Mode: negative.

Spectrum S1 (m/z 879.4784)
- large: 61.9883 79.9574 80.9652 [HO3S-] 709.3840 [C34H61O13S-] 879.4886 [C43H75O16S- (precursor)]
- medium: 71.0138 [C3H3O2-] 78.9591 94.9809 [CH3O3S-] 122.9760 [C2H3O4S-] 134.9759 [C3H3O4S-] 164.9860 [C4H5O5S-] 225.0071 [C6H9O7S-] 255.2330 [C16H31O2-] 710.3869
- small: 78.9859 [CH3O2S-] 148.9915 [C4H5O4S-] 241.0108 765.4105 [C37H65O14S-]
Annotation?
Best ion formula, uncertain: C43H75O16S-. Collision energy 27.5.

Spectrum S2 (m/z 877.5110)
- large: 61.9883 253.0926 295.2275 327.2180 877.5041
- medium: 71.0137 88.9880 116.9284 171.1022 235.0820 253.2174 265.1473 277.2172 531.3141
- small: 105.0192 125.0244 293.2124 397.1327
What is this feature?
Fragments with one fitting formula: 125.0244 C6H5O3-, 105.0192 C3H5O4-, 71.0137 C3H3O2-. No confident formula. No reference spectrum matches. Collision energy 27.5.

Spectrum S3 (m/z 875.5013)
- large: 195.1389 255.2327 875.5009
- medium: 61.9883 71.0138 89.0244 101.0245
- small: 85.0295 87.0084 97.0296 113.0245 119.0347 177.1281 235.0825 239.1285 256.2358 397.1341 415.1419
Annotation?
Fragments with one fitting formula: 113.0245 C5H5O3-, 101.0245 C4H5O3-, 97.0296 C5H5O2-, 89.0244 C3H5O3-, 87.0084 C3H3O3-, 85.0295 C4H5O2-, 71.0138 C3H3O2-. Commonly read as 89.0244 (lactate), though other structures fit. No confident formula. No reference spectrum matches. Collision energy 27.5.

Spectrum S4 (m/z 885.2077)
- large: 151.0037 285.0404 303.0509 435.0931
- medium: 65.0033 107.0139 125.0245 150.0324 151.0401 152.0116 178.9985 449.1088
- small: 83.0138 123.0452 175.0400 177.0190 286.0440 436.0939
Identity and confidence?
Fragments with one fitting formula: 125.0245 C6H5O3-, 123.0452 C7H7O2-, 83.0138 C4H3O2-. No confident formula. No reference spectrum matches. Collision energy 27.5.

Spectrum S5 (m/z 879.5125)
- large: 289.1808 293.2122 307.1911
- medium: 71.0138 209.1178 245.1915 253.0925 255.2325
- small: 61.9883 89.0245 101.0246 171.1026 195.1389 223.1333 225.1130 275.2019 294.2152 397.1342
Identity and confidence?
Fragments with one fitting formula: 171.1026 C9H15O3-, 101.0246 C4H5O3-, 89.0245 C3H5O3-, 71.0138 C3H3O2-. No confident formula. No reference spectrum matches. Collision energy 27.5.

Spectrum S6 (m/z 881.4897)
- large: 61.9883 223.1338 [C13H19O3-] 277.2170 [C18H29O2-] 397.1348 [C15H25O12-]
- medium: 71.0138 [C3H3O2-] 89.0245 [C3H5O3-] 101.0244 [C4H5O3-] 195.1389 [C12H19O2-] 415.1457 [C15H27O13-]
- small: 113.0245 [C5H5O3-] 125.0246 [C6H5O3-] 179.0563 [C6H11O6-] 205.1233 [C13H17O2-] 224.1374 235.0825 [C9H15O7-] 379.1242 [C15H23O11-] 603.2665 [C28H43O14-] 621.2759 [C28H45O15-]
Annotation?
Best ion formula, uncertain: C46H73O16-. Collision energy 27.5.

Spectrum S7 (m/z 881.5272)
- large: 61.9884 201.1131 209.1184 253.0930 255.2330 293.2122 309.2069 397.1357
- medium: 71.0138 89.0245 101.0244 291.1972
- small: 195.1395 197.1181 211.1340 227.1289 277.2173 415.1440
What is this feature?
Fragments with one fitting formula: 101.0244 C4H5O3-, 89.0245 C3H5O3-, 71.0138 C3H3O2-. Commonly read as 89.0245 (lactate), though other structures fit. No confident formula. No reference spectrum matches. Collision energy 27.5.

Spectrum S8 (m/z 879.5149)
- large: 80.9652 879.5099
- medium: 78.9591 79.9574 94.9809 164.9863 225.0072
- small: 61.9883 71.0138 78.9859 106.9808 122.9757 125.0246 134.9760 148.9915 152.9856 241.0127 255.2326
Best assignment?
Fragments with one fitting formula: 125.0246 C6H5O3-, 71.0138 C3H3O2-. No confident formula. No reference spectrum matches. Collision energy 27.5.

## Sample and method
Species named by the depositors: Saraca dives
MS platform: Q Exactive
Title: Reference metabolome of Saraca dives, several tissues, redundant spectra removed
